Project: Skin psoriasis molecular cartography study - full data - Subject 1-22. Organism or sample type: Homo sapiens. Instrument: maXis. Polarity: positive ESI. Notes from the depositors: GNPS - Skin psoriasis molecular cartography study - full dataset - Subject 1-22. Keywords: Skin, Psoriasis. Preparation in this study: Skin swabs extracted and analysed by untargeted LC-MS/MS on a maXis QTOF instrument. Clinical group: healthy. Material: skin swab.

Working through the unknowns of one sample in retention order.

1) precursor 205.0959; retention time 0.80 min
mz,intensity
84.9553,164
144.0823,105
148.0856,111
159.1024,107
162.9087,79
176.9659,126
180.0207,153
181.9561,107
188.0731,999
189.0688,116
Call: Tentative composition C11H13N2O2+. This scan alone may not settle the call.

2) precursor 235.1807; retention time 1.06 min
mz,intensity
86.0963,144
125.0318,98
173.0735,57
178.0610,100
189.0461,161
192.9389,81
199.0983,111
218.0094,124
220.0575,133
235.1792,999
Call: Tentative composition C14H23N2O+.

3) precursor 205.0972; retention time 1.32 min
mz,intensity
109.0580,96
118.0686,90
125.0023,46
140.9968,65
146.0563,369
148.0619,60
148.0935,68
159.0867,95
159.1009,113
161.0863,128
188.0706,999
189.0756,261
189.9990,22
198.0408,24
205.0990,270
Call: Ion C11H13N2O2+, likely [M+H]+ of C11H12N2O2; structure open. This scan alone may not settle the call. Confidence 0.92.
Structure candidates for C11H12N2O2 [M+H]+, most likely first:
- 37% Tryptophan, NC(Cc1c[nH]c2ccccc12)C(=O)O
- 18% 2-(1H-indol-3-ylmethylamino)acetic acid, O=C(O)CNCc1c[nH]c2ccccc12
- 45% something else
Fragment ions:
- 188.0706: C11H10NO2+ loss of NH3
- 205.0990: C11H13N2O2+ (precursor)

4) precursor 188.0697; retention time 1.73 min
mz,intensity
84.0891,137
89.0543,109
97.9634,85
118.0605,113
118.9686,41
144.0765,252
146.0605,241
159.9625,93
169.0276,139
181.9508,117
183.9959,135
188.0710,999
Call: The ion is C11H10NO2+.

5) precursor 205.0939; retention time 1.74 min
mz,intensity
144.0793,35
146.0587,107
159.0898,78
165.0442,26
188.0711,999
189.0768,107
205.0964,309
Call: Tentative composition C9H14N2NaO2+. This ion alone may not settle the call.

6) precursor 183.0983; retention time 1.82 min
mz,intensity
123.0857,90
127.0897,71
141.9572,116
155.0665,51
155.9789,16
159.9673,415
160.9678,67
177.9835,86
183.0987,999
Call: Tentative composition C6H11N6O+. This scan alone may not settle the call.

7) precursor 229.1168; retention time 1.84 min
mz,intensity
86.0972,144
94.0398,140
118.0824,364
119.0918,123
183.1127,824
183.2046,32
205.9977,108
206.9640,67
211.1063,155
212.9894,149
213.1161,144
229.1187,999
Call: Ion C10H17N2O4+, likely [M+H]+ of C10H16N2O4; structure open. Class: Carboxylic acids and derivatives. This scan alone may not settle the call. Confidence 0.85.
Structure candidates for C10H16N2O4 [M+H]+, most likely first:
- 28% Pyroglutamylvaline, CC(C)C(NC(=O)C1CCC(=O)N1)C(=O)O
- 10% 3-(3,6-dioxo-5-propan-2-ylpiperazin-2-yl)propanoic acid, CC(C)C1NC(=O)C(CCC(=O)O)NC1=O
- 62% something else
Fragment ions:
- 86.0972: C5H12N+ loss of C5H5NO4
- 183.1127: C9H15N2O2+ loss of CH2O2
- 211.1063: C10H15N2O3+ loss of H2O
- 229.1187: C10H17N2O4+ (precursor)

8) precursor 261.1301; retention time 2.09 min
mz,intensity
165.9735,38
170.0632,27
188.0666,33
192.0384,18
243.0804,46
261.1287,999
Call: Tentative composition C10H22NaO6+. This ion alone may not settle the call.

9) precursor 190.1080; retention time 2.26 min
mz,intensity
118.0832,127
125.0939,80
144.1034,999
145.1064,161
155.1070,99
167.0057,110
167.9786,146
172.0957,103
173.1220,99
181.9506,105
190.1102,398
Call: The ion is C8H16NO4+. This scan alone may not settle the call.

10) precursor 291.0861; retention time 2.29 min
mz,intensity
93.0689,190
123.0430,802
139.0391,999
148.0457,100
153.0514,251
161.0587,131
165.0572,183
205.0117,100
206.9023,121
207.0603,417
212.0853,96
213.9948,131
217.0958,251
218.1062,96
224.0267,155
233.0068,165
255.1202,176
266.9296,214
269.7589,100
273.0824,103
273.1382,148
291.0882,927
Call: Tentatively epicatechin, Oc1cc(O)c2c(c1)OC(c1ccc(O)c(O)c1)C(O)C2 or a related isomer (C15H14O6, [M+H]+). Class: Flavonoids. Confidence 0.55.
Structure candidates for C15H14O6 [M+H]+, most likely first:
- 25% epicatechin, Oc1cc(O)c2c(c1)OC(c1ccc(O)c(O)c1)C(O)C2
- 7% 2-(2,3-dihydroxyphenyl)-3,4-dihydro-2H-chromene-3,5,7-triol, Oc1cc(O)c2c(c1)OC(c1cccc(O)c1O)C(O)C2
- 68% something else
Fragment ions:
- 93.0689: C7H9+ loss of C8H6O6
- 123.0430: C7H7O2+ loss of C8H8O4
- 139.0391: C7H7O3+ loss of C8H8O3
- 161.0587: C10H9O2+ loss of C5H6O4
- 291.0882: C15H15O6+ (precursor)

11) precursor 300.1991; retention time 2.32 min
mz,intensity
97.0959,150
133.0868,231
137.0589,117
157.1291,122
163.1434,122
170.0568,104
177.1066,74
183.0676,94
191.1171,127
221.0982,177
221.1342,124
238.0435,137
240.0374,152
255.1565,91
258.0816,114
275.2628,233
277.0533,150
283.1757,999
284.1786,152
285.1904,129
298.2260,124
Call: Tentative composition C12H30NO7+. This scan alone may not settle the call. Some main peaks are unassigned, so the spectrum may be mixed.

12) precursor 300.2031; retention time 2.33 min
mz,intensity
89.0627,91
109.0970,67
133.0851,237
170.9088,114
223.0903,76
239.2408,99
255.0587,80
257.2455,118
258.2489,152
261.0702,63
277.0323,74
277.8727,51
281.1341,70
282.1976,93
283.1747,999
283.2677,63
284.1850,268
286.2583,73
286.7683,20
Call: Likely Hexaethylene glycol, OCCOCCOCCOCCOCCOCCO (C12H26O7, [M+NH4]+). This scan alone may not settle the call. Confidence 0.81.
Structure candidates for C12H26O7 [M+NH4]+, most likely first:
- 81% Hexaethylene glycol, OCCOCCOCCOCCOCCOCCO
- 19% something else
Fragment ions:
- 133.0851: C6H13O3+ loss of C6H17NO4
- 283.1747: C12H27O7+ loss of NH3

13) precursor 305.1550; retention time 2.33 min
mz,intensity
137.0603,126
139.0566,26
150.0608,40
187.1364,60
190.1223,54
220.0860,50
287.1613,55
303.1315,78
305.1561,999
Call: Tentative composition C12H26NaO7+. This ion alone may not settle the call.

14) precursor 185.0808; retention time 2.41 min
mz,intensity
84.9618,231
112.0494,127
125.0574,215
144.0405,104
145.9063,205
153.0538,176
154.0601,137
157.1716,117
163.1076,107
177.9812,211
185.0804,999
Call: Ion C9H13O4+, likely [M+H]+ of C9H12O4; structure open.

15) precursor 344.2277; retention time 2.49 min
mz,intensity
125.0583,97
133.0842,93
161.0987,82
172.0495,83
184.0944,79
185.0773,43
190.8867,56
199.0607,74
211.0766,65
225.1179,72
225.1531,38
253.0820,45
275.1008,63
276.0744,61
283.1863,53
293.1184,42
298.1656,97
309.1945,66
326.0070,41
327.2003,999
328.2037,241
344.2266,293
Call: Best structure, with high confidence: heptaethylene glycol, OCCOCCOCCOCCOCCOCCOCCO (C14H30O8, [M+NH4]+). Class: Organooxygen compounds. This scan alone may not settle the call. Confidence 0.91.
Structure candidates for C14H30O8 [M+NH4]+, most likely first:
- 91% heptaethylene glycol, OCCOCCOCCOCCOCCOCCOCCO
- 9% something else
Fragment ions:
- 125.0583: C7H9O2+
- 327.2003: C14H31O8+ loss of NH3
- 344.2266: C14H34NO8+ (precursor)

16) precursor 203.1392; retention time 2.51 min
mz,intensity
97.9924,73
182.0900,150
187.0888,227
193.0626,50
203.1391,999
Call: Tentative composition C9H19N2O3+.

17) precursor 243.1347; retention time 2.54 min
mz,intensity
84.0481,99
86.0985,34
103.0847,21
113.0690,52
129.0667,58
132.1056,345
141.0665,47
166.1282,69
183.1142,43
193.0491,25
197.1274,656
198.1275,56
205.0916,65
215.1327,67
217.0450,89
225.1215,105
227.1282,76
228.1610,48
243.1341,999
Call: Ion C11H19N2O4+, likely [M+H]+ of C11H18N2O4; structure open. Class: Carboxylic acids and derivatives. This scan alone may not settle the call. Confidence 0.83.
Structure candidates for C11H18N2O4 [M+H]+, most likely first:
- 35% Pyroglutamylleucine, CC(C)CC(NC(=O)C1CCC(=O)N1)C(=O)O
- 9% PyroglutamylIsoleucine, CCC(C)C(NC(=O)C1CCC(=O)N1)C(=O)O
- 4% 2-[(5-oxopyrrolidine-2-carbonyl)amino]hexanoic acid, CCCCC(NC(=O)C1CCC(=O)N1)C(=O)O
- 52% something else
Fragment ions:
- 129.0667: C5H9N2O2+ loss of C6H10O2
- 141.0665: C6H9N2O2+ loss of C5H10O2
- 197.1274: C10H17N2O2+ loss of CH2O2
- 225.1215: C11H17N2O3+ loss of H2O
- 243.1341: C11H19N2O4+ (precursor)

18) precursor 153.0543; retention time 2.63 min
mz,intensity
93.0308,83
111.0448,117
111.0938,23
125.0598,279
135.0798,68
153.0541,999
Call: Tentatively Vanillin, COc1cc(C=O)ccc1O or a related isomer (C8H8O3, [M+H]+). Confidence 0.53.
Structure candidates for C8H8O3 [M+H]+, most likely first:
- 49% Vanillin, COc1cc(C=O)ccc1O
- 4% 3-methyl-8-oxabicyclo[3.2.1]oct-6-ene-2,4-dione, CC1C(=O)C2C=CC(O2)C1=O
- 3% 3-Methylsalicylic acid, Cc1cccc(C(=O)O)c1O
- 44% something else
Fragment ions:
- 111.0448: C6H7O2+ loss of C2H2O
- 125.0598: C7H9O2+ loss of CO
- 153.0541: C8H9O3+ (precursor)

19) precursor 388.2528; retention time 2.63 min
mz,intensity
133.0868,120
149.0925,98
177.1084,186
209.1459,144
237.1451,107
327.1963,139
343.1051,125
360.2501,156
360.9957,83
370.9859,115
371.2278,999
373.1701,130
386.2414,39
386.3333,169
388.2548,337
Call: The ion is C16H38NO9+. This scan alone may not settle the call.

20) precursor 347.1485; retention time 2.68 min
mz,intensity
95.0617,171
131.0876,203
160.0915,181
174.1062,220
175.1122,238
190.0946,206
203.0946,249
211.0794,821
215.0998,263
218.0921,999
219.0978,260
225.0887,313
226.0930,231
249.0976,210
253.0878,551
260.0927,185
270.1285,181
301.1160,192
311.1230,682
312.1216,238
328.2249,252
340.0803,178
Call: Tentative composition C19H23O6+. This scan alone may not settle the call. Some main peaks are unassigned, so the spectrum may be mixed.

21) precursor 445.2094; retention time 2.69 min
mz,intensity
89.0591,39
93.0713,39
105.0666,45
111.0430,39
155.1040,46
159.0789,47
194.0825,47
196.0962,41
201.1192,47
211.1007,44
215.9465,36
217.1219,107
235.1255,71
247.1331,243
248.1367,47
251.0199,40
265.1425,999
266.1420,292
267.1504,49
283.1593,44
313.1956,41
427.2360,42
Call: Ion C21H33O10+, likely [M+H]+ of C21H32O10; structure open. This scan alone may not settle the call. Confidence 0.85.
Structure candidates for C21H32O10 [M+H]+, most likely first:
- 29% dihydrophaseic acid 4-O-glucoside, CC(C=CC1(O)C2(C)COC1(C)CC(OC1OC(CO)C(O)C(O)C1O)C2)=CC(=O)O
- 71% something else
Fragment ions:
- 217.1219: C14H17O2+
- 247.1331: C15H19O3+ loss of C6H14O7
- 265.1425: C15H21O4+ loss of C6H12O6

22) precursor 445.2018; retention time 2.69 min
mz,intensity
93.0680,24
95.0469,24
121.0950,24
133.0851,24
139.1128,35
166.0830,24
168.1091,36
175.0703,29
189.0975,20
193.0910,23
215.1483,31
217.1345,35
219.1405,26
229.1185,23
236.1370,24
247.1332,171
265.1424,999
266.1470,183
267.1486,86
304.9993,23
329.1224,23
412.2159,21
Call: No confident match or formula.
